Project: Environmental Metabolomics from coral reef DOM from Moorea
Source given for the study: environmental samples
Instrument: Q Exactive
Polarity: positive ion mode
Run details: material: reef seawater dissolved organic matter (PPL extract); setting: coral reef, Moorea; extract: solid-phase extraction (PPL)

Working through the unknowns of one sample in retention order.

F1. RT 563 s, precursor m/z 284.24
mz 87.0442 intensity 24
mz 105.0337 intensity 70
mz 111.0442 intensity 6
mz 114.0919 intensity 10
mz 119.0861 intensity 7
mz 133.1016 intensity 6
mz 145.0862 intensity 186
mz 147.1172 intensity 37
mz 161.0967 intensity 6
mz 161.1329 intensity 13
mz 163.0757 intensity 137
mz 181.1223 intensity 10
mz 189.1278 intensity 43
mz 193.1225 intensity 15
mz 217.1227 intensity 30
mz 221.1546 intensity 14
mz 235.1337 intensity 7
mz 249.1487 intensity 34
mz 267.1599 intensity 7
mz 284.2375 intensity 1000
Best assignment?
Formula: undetermined. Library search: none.

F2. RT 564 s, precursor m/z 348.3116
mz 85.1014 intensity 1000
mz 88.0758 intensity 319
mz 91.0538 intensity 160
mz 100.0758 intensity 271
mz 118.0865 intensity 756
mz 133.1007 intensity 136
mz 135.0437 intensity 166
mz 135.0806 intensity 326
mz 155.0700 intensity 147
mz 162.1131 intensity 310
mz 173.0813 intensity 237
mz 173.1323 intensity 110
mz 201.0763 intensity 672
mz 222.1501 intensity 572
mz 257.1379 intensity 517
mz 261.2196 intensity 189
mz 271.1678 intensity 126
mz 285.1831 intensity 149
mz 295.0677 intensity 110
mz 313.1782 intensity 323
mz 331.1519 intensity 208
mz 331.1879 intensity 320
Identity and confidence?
Low-mass fragments fit 162.1131 C7H16NO3+, 135.0806 C9H11O+, 118.0865 C5H12NO2+, 100.0758 C5H10NO+, 91.0538 C7H7+, 88.0758 C4H10NO+, 85.1014 C6H13+. Possible markers: 91.0538 (benzyl or tropylium). Formula: undetermined. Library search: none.

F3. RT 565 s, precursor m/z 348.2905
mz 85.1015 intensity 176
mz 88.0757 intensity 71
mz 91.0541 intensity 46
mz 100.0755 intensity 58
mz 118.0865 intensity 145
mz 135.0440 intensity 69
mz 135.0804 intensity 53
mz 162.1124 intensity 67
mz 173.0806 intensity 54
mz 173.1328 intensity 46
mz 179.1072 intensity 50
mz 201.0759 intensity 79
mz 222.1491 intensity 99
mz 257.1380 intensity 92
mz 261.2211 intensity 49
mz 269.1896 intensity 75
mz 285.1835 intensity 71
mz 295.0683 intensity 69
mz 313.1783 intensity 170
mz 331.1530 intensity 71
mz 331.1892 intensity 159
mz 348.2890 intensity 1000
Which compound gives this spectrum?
Low-mass fragments fit 173.1328 C13H17+, 135.0804 C9H11O+, 118.0865 C5H12NO2+, 100.0755 C5H10NO+, 91.0541 C7H7+, 88.0757 C4H10NO+, 85.1015 C6H13+. Possible markers: 91.0541 (benzyl or tropylium). Formula: undetermined. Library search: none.

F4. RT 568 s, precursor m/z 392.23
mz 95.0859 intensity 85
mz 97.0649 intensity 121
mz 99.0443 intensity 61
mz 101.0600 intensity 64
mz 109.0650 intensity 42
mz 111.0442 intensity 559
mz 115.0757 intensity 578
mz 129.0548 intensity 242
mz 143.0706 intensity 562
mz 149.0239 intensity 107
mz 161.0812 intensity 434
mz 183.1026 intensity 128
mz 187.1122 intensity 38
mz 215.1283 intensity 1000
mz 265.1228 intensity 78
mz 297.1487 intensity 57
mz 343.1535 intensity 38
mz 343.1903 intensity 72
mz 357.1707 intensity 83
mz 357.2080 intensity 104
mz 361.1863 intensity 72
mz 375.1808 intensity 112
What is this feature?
Low-mass fragments fit 161.0812 C7H13O4+, 143.0706 C7H11O3+, 129.0548 C6H9O3+, 115.0757 C6H11O2+, 111.0442 C6H7O2+, 101.0600 C5H9O2+, 99.0443 C5H7O2+, 97.0649 C6H9O+, 95.0859 C7H11+. Formula: undetermined. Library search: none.

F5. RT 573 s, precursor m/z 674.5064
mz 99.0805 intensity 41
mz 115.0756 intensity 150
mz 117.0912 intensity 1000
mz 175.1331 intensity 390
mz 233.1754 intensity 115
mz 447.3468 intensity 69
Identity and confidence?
Low-mass fragments fit 117.0912 C6H13O2+, 115.0756 C6H11O2+. Formula: undetermined. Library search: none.

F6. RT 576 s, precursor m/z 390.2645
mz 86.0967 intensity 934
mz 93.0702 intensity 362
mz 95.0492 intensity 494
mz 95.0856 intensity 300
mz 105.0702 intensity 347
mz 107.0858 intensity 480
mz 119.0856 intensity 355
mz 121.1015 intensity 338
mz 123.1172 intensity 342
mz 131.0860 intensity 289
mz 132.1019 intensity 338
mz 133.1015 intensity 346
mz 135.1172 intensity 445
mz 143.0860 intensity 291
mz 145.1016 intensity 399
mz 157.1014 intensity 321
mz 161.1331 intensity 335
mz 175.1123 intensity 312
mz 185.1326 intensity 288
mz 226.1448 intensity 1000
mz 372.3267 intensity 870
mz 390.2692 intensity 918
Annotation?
Low-mass fragments fit 161.1331 C12H17+, 157.1014 C12H13+, 145.1016 C11H13+, 143.0860 C11H11+, 135.1172 C10H15+, 133.1015 C10H13+, 132.1019 C6H14NO2+, 131.0860 C10H11+, 123.1172 C9H15+, 121.1015 C9H13+, 119.0856 C9H11+, 107.0858 C8H11+, 105.0702 C8H9+, 95.0856 C7H11+, 95.0492 C6H7O+, 93.0702 C7H9+, 86.0967 C5H12N+. Possible markers: 86.0967 (leucine or isoleucine immonium). Formula: undetermined. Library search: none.

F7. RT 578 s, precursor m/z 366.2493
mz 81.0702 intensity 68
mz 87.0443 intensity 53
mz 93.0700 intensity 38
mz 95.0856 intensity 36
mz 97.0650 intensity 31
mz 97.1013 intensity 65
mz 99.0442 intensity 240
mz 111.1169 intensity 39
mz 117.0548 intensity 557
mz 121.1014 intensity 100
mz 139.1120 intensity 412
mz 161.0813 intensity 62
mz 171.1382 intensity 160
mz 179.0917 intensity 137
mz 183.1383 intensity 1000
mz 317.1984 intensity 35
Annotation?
Low-mass fragments fit 171.1382 C10H19O2+, 161.0813 C7H13O4+, 139.1120 C9H15O+, 121.1014 C9H13+, 117.0548 C5H9O3+, 99.0442 C5H7O2+, 97.1013 C7H13+, 87.0443 C4H7O2+, 81.0702 C6H9+. Formula: undetermined. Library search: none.

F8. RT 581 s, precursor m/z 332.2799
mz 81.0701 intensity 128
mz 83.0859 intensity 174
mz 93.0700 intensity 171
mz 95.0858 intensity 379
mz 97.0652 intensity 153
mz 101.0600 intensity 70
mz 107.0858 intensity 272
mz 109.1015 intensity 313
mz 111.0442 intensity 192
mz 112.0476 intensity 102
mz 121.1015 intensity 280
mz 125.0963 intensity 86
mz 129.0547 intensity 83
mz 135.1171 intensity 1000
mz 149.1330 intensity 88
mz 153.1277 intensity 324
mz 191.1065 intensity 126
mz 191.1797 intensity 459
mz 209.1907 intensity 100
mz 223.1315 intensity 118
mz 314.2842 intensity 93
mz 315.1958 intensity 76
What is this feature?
Low-mass fragments fit 129.0547 C6H9O3+, 125.0963 C8H13O+, 121.1015 C9H13+, 111.0442 C6H7O2+, 109.1015 C8H13+, 107.0858 C8H11+, 101.0600 C5H9O2+, 97.0652 C6H9O+, 95.0858 C7H11+, 93.0700 C7H9+, 83.0859 C6H11+, 81.0701 C6H9+. Formula: undetermined. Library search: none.
